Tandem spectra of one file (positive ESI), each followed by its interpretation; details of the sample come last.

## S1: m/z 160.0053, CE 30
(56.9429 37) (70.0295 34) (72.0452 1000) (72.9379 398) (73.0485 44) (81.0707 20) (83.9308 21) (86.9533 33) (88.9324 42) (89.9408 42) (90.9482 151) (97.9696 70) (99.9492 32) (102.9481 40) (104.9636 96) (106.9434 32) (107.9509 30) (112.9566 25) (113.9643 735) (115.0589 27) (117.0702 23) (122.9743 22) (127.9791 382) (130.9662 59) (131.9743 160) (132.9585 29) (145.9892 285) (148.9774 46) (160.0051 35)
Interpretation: Likely inorganic or metal-containing ion. Retention time: 14.5 min.

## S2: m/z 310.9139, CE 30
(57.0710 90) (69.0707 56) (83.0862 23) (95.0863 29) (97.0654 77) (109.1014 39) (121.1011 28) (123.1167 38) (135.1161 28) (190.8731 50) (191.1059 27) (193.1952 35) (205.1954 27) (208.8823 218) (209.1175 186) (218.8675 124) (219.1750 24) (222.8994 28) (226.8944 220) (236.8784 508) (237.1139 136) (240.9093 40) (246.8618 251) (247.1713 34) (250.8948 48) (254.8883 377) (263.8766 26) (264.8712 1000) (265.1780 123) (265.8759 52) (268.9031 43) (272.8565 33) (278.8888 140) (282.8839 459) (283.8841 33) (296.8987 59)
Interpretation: Likely inorganic or metal-containing ion. Retention time: 14.5 min.

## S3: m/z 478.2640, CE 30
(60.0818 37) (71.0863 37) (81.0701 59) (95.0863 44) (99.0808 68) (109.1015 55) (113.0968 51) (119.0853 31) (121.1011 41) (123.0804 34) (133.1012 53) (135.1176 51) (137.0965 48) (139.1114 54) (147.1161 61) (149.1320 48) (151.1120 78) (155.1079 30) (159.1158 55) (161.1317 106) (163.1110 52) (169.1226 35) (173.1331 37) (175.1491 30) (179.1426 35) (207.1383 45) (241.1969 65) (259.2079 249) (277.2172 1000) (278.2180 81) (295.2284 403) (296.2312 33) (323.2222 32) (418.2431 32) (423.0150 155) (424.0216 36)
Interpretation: Small ions: 151.1120 C10H15O+, 135.1176 C10H15+, 133.1012 C10H13+, 113.0968 C7H13O+, 109.1015 C8H13+, 99.0808 C6H11O+, 81.0701 C6H9+. Retention time: 14.5 min.

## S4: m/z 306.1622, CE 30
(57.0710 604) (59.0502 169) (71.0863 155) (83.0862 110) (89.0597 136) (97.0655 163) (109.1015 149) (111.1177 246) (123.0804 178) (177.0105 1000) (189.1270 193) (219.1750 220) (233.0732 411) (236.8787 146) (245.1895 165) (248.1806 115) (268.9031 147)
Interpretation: Small ions: 111.1177 C8H15+, 109.1015 C8H13+, 97.0655 C6H9O+, 89.0597 C4H9O2+, 83.0862 C6H11+, 71.0863 C5H11+. Retention time: 14.5 min.

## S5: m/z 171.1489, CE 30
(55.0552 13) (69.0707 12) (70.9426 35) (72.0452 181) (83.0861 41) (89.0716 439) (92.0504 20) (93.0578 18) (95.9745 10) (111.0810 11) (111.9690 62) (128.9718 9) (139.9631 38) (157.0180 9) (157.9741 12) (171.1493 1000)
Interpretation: Tentatively 3-Cyclohexyl-1,1-dimethylurea, CN(C)C(=O)NC1CCCCC1 (C9H18N2O, [M+H]+). Retention time: 14.5 min.
Assigned peaks: 72.0452 C3H6NO+ (loss of C6H13N); 83.0861 C6H11+ (loss of C3H8N2O); 89.0716 C3H9N2O+ (loss of C6H10); 92.0504 C6H6N+ (loss of C3H13NO); 171.1493 C9H19N2O+ precursor
Ranked candidates for C9H18N2O [M+H]+: 3-Cyclohexyl-1,1-dimethylurea, CN(C)C(=O)NC1CCCCC1 (64%); other (36%)

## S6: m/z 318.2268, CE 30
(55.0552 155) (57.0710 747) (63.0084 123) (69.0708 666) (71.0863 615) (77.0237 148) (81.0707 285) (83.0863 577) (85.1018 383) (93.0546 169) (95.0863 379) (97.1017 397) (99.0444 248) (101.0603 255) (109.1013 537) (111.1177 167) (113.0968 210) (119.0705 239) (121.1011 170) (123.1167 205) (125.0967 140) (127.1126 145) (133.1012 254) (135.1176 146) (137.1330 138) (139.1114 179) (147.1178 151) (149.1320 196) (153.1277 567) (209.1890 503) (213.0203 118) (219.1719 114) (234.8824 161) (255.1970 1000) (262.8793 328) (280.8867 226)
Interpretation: Likely formula C16H28O5 ([M+NH4]+, ion C16H32NO5+). Retention time: 14.5 min.
Assigned peaks: 55.0552 C4H7+; 57.0710 C4H9+; 63.0084 CH3O3+; 69.0708 C5H9+; 71.0863 C5H11+; 77.0237 C2H5O3+; 81.0707 C6H9+; 83.0863 C6H11+; 85.1018 C6H13+; 93.0546 C3H9O3+; 95.0863 C7H11+; 97.1017 C7H13+; 99.0444 C5H7O2+; 101.0603 C5H9O2+; 109.1013 C8H13+; 111.1177 C8H15+; 113.0968 C7H13O+; 119.0705 C5H11O3+; 121.1011 C9H13+; 123.1167 C9H15+; 125.0967 C8H13O+; 127.1126 C8H15O+; 133.1012 C10H13+; 135.1176 C10H15+; 137.1330 C10H17+; 139.1114 C9H15O+; 147.1178 C11H15+; 149.1320 C11H17+; 153.1277 C10H17O+; 255.1970 C15H27O3+ (loss of CH5NO2)

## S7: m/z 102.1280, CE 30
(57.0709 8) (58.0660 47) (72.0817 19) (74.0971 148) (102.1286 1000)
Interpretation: [M+H]+ of C6H15N, probably Triethylamine, CCN(CC)CC. Class: Organonitrogen compounds. Retention time: 14.5 min.
Assigned peaks: 57.0709 C4H9+ (loss of C2H7N); 58.0660 C3H8N+ (loss of C3H8); 72.0817 C4H10N+ (loss of C2H6); 74.0971 C4H12N+ (loss of C2H4); 102.1286 C6H16N+ precursor
Ranked candidates for C6H15N [M+H]+: Triethylamine, CCN(CC)CC (78%); other (22%)

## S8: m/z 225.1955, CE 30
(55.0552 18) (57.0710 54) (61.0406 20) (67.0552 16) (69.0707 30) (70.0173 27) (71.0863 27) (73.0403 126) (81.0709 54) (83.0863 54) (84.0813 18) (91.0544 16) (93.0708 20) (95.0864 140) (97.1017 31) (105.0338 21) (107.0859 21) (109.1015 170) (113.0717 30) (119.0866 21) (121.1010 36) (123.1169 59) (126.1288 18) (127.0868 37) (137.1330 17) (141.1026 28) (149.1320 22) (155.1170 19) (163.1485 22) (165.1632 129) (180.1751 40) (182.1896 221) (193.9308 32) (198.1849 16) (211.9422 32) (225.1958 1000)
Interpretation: Tentative composition C13H25N2O+. This spectrum alone may not be enough to confirm it. Retention time: 14.5 min.
Assigned peaks: 55.0552 C4H7+; 57.0710 C4H9+; 67.0552 C5H7+; 69.0707 C5H9+; 71.0863 C5H11+; 73.0403 C2H5N2O+; 81.0709 C6H9+; 83.0863 C6H11+; 84.0813 C5H10N+; 91.0544 C7H7+; 93.0708 C7H9+; 95.0864 C7H11+; 97.1017 C7H13+; 105.0338 C7H5O+; 107.0859 C8H11+; 109.1015 C8H13+; 113.0717 C5H9N2O+; 119.0866 C9H11+; 121.1010 C9H13+; 123.1169 C9H15+; 126.1288 C8H16N+ (loss of C5H9NO); 127.0868 C6H11N2O+ (loss of C7H14); 137.1330 C10H17+ (loss of C3H8N2O); 141.1026 C7H13N2O+ (loss of C6H12); 149.1320 C11H17+ (loss of C2H8N2O); 163.1485 C12H19+ (loss of CH6N2O); 180.1751 C12H22N+ (loss of CH3NO); 225.1958 C13H25N2O+ precursor

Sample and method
Source: Homo sapiens
Instrument: Agilent 6545 QTOF
Genotype: KDM2B knockdown (shKDM2B)
Strain: MDA-MB-231
Extract: 80% methanol
Material: breast cancer cells
Sample: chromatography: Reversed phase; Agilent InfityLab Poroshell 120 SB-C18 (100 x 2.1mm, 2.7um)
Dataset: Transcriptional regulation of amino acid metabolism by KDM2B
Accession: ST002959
